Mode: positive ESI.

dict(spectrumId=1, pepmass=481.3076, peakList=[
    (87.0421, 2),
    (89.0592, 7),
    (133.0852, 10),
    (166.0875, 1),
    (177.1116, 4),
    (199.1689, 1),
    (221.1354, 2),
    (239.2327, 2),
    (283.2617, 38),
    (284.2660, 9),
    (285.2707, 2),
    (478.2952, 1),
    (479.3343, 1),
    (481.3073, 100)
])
Tentative composition C29H46KO3+. Another ion of the same compound would help confirm this. RT = 441 s.
Fragment ions: m/z 481.3073 precursor; m/z 283.2617 C18H35O2+ loss of C11H11KO

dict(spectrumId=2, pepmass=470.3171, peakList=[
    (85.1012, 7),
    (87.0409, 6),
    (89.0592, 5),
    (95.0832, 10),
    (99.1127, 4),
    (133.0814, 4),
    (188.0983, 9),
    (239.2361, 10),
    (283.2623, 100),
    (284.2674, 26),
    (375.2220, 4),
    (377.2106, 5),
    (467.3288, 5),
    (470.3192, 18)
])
By mass alone: 89.0592 C4H9O2+, 85.1012 C6H13+. RT = 441 s

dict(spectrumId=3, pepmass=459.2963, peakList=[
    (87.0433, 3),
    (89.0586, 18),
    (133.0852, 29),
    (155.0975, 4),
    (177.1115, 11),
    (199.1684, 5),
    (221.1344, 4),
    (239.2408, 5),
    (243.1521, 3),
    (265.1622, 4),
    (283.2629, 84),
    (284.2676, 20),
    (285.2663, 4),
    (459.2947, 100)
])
Tentative composition C28H40N2NaO2+. Another ion of the same compound would help confirm this. RT = 442 s.
Fragment ions: m/z 459.2947 precursor; m/z 283.2629 C18H35O2+ loss of C10H5N2Na; m/z 199.1684 C12H23O2+; m/z 87.0433 C4H7O2+

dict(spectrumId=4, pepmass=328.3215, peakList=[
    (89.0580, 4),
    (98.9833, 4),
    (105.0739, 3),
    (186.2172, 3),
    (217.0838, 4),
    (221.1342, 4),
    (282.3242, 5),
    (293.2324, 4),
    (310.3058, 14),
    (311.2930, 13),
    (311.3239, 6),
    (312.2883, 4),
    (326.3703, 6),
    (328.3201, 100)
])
Composition C20H42NO2+; not identified further. RT = 443 s

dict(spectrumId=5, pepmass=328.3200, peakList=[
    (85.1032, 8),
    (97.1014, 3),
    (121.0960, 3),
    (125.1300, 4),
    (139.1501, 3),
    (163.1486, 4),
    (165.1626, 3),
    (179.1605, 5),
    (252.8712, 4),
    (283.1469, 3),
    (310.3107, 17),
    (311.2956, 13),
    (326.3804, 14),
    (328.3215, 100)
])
By mass alone: 121.0960 C4H13N2O2+, 97.1014 C7H13+. RT = 444 s

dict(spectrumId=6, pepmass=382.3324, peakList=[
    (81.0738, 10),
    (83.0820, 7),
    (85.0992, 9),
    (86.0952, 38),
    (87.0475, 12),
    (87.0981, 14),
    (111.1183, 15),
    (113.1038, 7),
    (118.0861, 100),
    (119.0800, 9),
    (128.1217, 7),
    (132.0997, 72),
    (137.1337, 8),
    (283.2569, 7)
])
Ion C23H44NO3+, likely [M+H]+ of C23H43NO3; structure open. Likely class: Carboxylic acids and derivatives. A better scan would help confirm this. RT = 445 s.
Fragment ions: m/z 118.0861 C5H12NO2+; m/z 86.0952 C5H12N+

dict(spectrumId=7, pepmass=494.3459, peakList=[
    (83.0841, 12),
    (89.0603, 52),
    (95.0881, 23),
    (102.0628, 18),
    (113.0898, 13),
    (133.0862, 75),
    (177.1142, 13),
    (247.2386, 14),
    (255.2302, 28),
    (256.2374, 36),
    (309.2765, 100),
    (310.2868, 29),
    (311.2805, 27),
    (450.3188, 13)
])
Tentative composition C28H48NO6+. A better scan would help confirm this. RT = 446 s

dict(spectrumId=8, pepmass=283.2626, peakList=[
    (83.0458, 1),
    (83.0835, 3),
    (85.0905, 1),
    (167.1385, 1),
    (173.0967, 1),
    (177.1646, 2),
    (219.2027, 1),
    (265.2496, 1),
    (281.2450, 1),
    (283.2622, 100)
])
Tentative composition C18H35O2+. RT = 448 s

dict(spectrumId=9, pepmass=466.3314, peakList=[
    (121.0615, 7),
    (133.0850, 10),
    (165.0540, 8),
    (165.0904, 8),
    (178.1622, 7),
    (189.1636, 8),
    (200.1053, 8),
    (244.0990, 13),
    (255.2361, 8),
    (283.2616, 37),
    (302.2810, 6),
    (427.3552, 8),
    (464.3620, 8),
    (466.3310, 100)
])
No confident match or formula. RT = 448 s

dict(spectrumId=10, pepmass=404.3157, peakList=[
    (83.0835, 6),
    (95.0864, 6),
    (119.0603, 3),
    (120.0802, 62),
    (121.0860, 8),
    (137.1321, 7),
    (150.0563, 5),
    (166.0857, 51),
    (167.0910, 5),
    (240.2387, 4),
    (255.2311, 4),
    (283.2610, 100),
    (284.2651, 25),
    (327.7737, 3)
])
Tentatively Phe-C16:0, CCCCCCCCCCCCCCCC(=O)NC(Cc1ccccc1)C(=O)O or a related isomer (C25H41NO3, [M+H]+). Likely class: Carboxylic acids and derivatives. RT = 451 s.
Fragment ions: m/z 283.2610 C18H35O2+ loss of C7H7NO; m/z 255.2311 C16H31O2+ loss of C9H11NO; m/z 166.0857 C9H12NO2+; m/z 137.1321 C10H17+; m/z 120.0802 C8H10N+
Chance of each structure for C25H41NO3 [M+H]+: Phe-C16:0, CCCCCCCCCCCCCCCC(=O)NC(Cc1ccccc1)C(=O)O (0.61); not listed (0.39)

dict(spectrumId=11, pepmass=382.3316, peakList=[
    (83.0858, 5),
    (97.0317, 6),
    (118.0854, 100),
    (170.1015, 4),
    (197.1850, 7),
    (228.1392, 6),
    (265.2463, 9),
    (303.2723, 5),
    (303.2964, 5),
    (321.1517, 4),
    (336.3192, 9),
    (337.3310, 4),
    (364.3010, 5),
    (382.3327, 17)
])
Likely the lipid FA 18:1 amide of valine (C23H43NO3, [M+H]+). A better scan would help confirm this. RT = 451 s.
Fragment ions: m/z 382.3327 precursor; m/z 118.0854 C5H12NO2+; m/z 83.0858 C6H11+

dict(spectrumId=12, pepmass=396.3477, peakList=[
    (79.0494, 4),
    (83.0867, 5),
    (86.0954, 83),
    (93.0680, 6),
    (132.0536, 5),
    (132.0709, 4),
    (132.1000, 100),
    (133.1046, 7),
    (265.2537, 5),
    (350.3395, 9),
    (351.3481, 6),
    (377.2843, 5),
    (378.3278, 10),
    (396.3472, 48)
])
Composition C24H46NO3+; not identified further. A better scan would help confirm this. RT = 458 s

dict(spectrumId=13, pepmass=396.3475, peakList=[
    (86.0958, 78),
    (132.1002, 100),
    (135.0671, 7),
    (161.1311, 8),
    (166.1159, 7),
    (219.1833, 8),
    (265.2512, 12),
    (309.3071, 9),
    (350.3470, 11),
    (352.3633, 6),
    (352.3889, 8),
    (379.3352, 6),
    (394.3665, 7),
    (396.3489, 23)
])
A weak lead: FA 18:1 amide of leucine, C24H45NO3, [M+H]+. A better scan would help confirm this. RT = 459 s.
Fragment ions: m/z 396.3489 precursor; m/z 265.2512 C18H33O+ loss of C6H13NO2; m/z 161.1311 C12H17+; m/z 132.1002 C6H14NO2+; m/z 86.0958 C5H12N+

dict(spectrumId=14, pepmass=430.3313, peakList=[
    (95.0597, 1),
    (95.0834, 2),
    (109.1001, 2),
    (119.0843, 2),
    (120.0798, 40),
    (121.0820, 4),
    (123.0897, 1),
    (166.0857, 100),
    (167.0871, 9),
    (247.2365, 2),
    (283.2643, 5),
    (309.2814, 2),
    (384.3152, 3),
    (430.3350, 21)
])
Composition C27H44NO3+; not identified further. A better scan would help confirm this. RT = 460 s.
Fragment ions: m/z 166.0857 C9H12NO2+; m/z 120.0798 C8H10N+

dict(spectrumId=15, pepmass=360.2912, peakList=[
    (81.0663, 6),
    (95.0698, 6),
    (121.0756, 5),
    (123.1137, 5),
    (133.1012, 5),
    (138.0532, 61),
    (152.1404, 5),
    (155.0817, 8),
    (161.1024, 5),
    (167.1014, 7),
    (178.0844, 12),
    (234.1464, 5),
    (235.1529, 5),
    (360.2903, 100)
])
Ranked ion formulas (unconfirmed): C23H38NO2+, score 0.33. By mass alone: 133.1012 C10H13+, 121.0756 C7H9N2+. RT = 460 s

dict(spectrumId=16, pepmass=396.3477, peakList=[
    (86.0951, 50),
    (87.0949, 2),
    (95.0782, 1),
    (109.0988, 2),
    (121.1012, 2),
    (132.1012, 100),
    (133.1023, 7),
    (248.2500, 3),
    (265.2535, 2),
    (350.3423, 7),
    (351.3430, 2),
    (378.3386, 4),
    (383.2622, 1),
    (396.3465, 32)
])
A weak lead: FA 18:1 amide of leucine, C24H45NO3, [M+H]+. A better scan would help confirm this. RT = 461 s.
Fragment ions: m/z 396.3465 precursor; m/z 132.1012 C6H14NO2+; m/z 86.0951 C5H12N+

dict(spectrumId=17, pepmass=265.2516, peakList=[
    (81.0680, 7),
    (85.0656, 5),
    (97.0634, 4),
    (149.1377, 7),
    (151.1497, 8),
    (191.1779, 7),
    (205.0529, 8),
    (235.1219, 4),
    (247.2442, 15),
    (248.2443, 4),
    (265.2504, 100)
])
Ion C18H33O+, likely [M+H]+ of C18H32O; structure open. RT = 462 s

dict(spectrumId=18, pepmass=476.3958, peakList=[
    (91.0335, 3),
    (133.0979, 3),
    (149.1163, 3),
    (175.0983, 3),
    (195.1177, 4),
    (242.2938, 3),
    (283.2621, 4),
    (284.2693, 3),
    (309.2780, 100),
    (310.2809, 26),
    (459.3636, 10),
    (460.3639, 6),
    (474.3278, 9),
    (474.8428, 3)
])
Composition C26H54NO6+; not identified further. Much of the strong signal is not assigned to this ion. RT = 463 s

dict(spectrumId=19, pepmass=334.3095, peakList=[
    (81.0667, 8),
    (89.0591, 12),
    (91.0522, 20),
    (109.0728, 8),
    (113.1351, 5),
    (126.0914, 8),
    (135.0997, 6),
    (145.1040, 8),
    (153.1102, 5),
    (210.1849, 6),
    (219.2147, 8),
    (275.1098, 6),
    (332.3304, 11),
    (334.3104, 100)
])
Composition C22H40NO+; not identified further. A better scan would help confirm this. RT = 464 s

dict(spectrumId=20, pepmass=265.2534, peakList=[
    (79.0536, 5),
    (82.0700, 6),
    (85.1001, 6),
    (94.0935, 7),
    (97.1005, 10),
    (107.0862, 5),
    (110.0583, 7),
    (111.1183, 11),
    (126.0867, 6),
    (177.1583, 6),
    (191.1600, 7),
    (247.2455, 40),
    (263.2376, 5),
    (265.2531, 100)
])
By mass alone: 97.1005 C7H13+, 85.1001 C6H13+, 79.0536 C6H7+. RT = 464 s

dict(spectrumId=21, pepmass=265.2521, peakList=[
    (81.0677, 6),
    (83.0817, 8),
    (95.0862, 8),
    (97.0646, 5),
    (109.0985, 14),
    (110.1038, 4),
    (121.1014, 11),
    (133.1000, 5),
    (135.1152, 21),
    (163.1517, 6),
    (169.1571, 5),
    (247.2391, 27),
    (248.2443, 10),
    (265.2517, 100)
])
Composition C18H33O+; not identified further. RT = 465 s

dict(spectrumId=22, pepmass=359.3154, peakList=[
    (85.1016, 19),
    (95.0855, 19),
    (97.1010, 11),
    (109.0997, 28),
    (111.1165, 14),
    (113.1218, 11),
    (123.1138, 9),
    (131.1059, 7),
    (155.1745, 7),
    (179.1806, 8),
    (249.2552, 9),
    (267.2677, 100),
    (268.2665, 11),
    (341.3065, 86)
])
Likely the lipid MG 18:0 (C21H42O4, [M+H]+). RT = 466 s.
Fragment ions: m/z 267.2677 C18H35O+ loss of C3H8O3; m/z 249.2552 C18H33+ loss of C3H10O4; m/z 131.1059 C7H15O2+; m/z 111.1165 C8H15+; m/z 109.0997 C8H13+; m/z 97.1010 C7H13+; m/z 95.0855 C7H11+; m/z 85.1016 C6H13+

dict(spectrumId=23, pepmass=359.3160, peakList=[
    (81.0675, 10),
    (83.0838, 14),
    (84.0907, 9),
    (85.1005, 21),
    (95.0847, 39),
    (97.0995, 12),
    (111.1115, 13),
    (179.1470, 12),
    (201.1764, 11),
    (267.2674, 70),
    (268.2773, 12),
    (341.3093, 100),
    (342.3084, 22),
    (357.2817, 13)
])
Composition C21H43O4+; not identified further. RT = 467 s

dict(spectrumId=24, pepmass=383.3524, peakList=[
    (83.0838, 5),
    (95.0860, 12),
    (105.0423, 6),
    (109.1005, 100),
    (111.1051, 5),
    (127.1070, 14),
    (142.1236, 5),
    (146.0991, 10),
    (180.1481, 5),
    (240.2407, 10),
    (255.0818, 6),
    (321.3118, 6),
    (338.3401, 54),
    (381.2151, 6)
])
Ion C24H47O3+, likely [M+H]+ of C24H46O3; structure open. A better scan would help confirm this. RT = 468 s.
Fragment ions: m/z 321.3118 C22H41O+ loss of C2H6O2; m/z 109.1005 C8H13+

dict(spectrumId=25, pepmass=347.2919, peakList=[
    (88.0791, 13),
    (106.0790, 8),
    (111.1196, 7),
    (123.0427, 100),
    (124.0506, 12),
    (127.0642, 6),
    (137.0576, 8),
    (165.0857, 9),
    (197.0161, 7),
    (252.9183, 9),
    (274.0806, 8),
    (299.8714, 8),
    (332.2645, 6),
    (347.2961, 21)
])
Tentative composition C23H39O2+. A better scan would help confirm this. RT = 468 s.
Fragment ions: m/z 347.2961 precursor; m/z 124.0506 C7H8O2+•; m/z 123.0427 C7H7O2+
Chance of each structure for C23H38O2 [M+H]+: 4-[(Z)-heptadec-10-enyl]benzene-1,2-diol, CCCCCCC=CCCCCCCCCCc1ccc(O)c(O)c1 (0.11); hexadecyl benzoate, CCCCCCCCCCCCCCCCOC(=O)c1ccccc1 (0.04); not listed (0.85)

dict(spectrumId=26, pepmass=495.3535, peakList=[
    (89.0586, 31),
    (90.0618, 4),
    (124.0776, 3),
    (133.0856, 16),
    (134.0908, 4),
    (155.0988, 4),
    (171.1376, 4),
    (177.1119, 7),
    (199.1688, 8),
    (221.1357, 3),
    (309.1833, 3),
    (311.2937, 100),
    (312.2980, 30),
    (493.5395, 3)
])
Tentative composition C24H52N2O6P+. A better scan would help confirm this. RT = 472 s.
Fragment ions: m/z 311.2937 C20H39O2+ loss of C4H13N2O4P; m/z 199.1688 C12H23O2+; m/z 171.1376 C10H19O2+

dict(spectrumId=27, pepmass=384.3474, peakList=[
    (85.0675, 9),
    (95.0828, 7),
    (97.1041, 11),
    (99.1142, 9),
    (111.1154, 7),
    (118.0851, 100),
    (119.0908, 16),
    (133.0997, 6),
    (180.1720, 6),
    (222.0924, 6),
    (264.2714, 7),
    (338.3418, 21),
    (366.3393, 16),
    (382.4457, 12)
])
Tentatively N-Stearoyl valine, CCCCCCCCCCCCCCCCCC(=O)NC(C(=O)O)C(C)C or a related isomer (C23H45NO3, [M+H]+). A better scan would help confirm this. RT = 472 s.
Fragment ions: m/z 338.3418 C22H44NO+ loss of CH2O2; m/z 133.0997 C10H13+; m/z 118.0851 C5H12NO2+; m/z 111.1154 C8H15+

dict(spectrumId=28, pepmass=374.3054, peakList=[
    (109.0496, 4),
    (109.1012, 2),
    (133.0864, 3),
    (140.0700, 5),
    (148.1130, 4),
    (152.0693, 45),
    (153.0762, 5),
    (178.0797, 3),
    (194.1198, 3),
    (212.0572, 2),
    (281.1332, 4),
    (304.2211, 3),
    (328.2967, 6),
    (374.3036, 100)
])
Ion C24H40NO2+, likely [M+H]+ of C24H39NO2; structure open. RT = 473 s.
Fragment ions: m/z 374.3036 precursor; m/z 328.2967 C23H38N+ loss of CH2O2; m/z 152.0693 C8H10NO2+; m/z 140.0700 C7H10NO2+; m/z 109.1012 C8H13+

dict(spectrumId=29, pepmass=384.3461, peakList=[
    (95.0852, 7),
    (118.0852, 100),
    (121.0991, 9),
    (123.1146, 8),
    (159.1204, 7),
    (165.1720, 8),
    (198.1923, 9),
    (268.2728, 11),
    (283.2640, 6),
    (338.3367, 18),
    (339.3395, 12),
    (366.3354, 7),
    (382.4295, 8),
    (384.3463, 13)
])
Tentatively N-Stearoyl valine, CCCCCCCCCCCCCCCCCC(=O)NC(C(=O)O)C(C)C or a related isomer (C23H45NO3, [M+H]+). Likely class: Carboxylic acids and derivatives. RT = 473 s.
Fragment ions: m/z 384.3463 precursor; m/z 366.3354 C23H44NO2+ loss of H2O; m/z 118.0852 C5H12NO2+; m/z 95.0852 C7H11+
Chance of each structure for C23H45NO3 [M+H]+: N-Stearoyl valine, CCCCCCCCCCCCCCCCCC(=O)NC(C(=O)O)C(C)C (0.14); 2-(octadecanoylamino)pentanoic acid, CCCCCCCCCCCCCCCCCC(=O)NC(CCC)C(=O)O (0.04); not listed (0.82)

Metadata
Organism or sample type: Homo sapiens
Acquired on: maXis impact HD
Study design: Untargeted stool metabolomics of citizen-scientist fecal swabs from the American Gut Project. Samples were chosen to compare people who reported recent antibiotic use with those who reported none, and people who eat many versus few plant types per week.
Material: stool (fecal swab)
Extract: 90% ethanol-water
Method: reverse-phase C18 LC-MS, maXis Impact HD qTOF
Title: American Gut Phase 1 - Metabolomics
Keywords: human, stool, fecal, metabolome
